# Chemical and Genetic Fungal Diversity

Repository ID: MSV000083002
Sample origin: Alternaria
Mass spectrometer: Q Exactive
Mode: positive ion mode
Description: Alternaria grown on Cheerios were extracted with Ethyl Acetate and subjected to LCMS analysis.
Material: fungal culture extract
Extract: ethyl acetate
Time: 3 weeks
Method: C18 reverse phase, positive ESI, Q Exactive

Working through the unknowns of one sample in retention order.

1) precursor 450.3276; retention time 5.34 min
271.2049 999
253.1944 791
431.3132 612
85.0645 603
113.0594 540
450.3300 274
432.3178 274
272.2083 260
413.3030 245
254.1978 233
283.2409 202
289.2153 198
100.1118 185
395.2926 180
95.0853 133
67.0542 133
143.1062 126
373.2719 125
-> C27H45O5+; most likely C27H44O5 as [M+H]+. No structure assigned. The selected precursor is its M+1 isotope peak. (p = 0.81)

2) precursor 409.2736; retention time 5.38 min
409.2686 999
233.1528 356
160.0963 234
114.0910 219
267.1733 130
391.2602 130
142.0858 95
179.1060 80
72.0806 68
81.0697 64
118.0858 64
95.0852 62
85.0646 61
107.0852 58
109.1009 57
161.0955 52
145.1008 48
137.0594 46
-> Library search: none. No confident formula. Small ions: 160.0963 C7H14NO3+, 145.1008 C11H13+, 142.0858 C7H12NO2+, 118.0858 C5H12NO2+, 114.0910 C6H12NO+, 109.1009 C8H13+, 107.0852 C8H11+, 95.0852 C7H11+, 85.0646 C5H9O+, 81.0697 C6H9+, 72.0806 C4H10N+.

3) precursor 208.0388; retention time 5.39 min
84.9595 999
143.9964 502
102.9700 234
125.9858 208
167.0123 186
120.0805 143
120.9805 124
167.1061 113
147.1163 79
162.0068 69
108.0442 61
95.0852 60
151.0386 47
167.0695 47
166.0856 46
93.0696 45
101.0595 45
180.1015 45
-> Likely calcium adduct ion: CaC7H10N3O2+. (p = 0.63)

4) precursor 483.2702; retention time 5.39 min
483.2704 999 C27H40NaO6+ precursor
465.2485 37
105.0333 28 C7H5O+
423.2489 22 C25H36NaO4+ loss of C2H4O2
466.2507 16
95.0489 15 C6H7O+
113.0593 14 C6H9O2+
405.2378 14 C25H34NaO3+ loss of C2H6O3
309.1856 13
95.0854 13 C7H11+
413.2658 12
327.1942 12 C21H27O3+
81.0697 12 C6H9+
165.0544 12 C9H9O3+
133.1009 11 C10H13+
97.0647 11 C6H9O+
119.0848 11 C9H11+
67.0542 10 C5H7+
-> Best ion formula, uncertain: C27H40NaO6+. This ion alone may not settle the call. (p = 0.82)

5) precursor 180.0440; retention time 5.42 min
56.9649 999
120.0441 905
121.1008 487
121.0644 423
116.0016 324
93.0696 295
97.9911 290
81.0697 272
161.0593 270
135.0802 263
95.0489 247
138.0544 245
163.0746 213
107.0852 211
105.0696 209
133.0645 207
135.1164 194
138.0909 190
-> Likely calcium adduct ion: CaC6H10N3O+. This scan alone may not settle the call. (p = 0.76)

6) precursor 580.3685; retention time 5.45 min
194.1170 999 C11H16NO2+
114.0546 618 C5H8NO2+
439.2900 515 C22H39N4O5+
58.0652 365 C3H8N+
143.0811 353 C6H11N2O2+
467.2845 320 C23H39N4O6+
257.1488 295 C12H21N2O4+
580.3685 291 C29H50N5O7+ precursor
326.2063 265 C16H28N3O4+
86.0961 255 C5H12N+
86.0598 192 C4H8NO+
70.0650 173 C4H8N+
100.1118 155 C6H14N+
241.1539 146 C12H21N2O3+
354.2008 141 C17H28N3O5+
269.1488 119 C13H21N2O4+
425.2746 115 C21H37N4O5+
199.1435 98 C10H19N2O2+
-> Tentatively CCC(C)C1NC(=O)C2CCCN2C(=O)C(C(C)C)OC(=O)CCNC(=O)C(C)N(C)C(=O)C(C(C)C)N(C)C1=O or a related isomer (C29H49N5O7, [M+H]+). Likely class: Peptidomimetics. (p = 0.51)

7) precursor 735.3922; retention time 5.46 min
269.1891 999 C19H25O+
429.2982 339 C27H41O4+
411.2879 336 C27H39O3+
127.0386 258 C6H7O3+
353.2460 160 C24H33O2+
103.0387 140 C4H7O3+
145.0491 120 C6H9O4+
270.1926 118
85.0281 115 C4H5O2+
97.0282 81 C5H5O2+
430.3018 63
412.2913 63
109.0280 58 C6H5O2+
97.0645 58 C6H9O+
177.0878 52
113.0593 52 C6H9O2+
393.2772 45 C27H37O2+
207.0982 45
-> C39H59O13+; most likely C39H58O13 as [M+H]+. No structure assigned. (p = 0.87)

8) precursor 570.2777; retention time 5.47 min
429.2596 999 C24H38NaO5+
120.9658 303
164.0078 273 C2H8NNaO4P+
430.2630 146
570.2776 135 C26H46NNaO9P+ precursor
258.0125 46 C7H10NNaO6P+
527.2366 40
256.0157 39
95.0852 35
81.0696 26
121.1008 21
-> Likely AKML D, CC1CCCC=CCCCCCCCCC(O)C(O)C2OC2C(OP(=O)(O)OCCN)CC=CC(=O)O1 (C26H46NO9P, [M+Na]+). (p = 0.73).
Chance of each structure for C26H46NO9P [M+Na]+: AKML D, CC1CCCC=CCCCCCCCCC(O)C(O)C2OC2C(OP(=O)(O)OCCN)CC=CC(=O)O1, p=0.73 | other, p=0.27
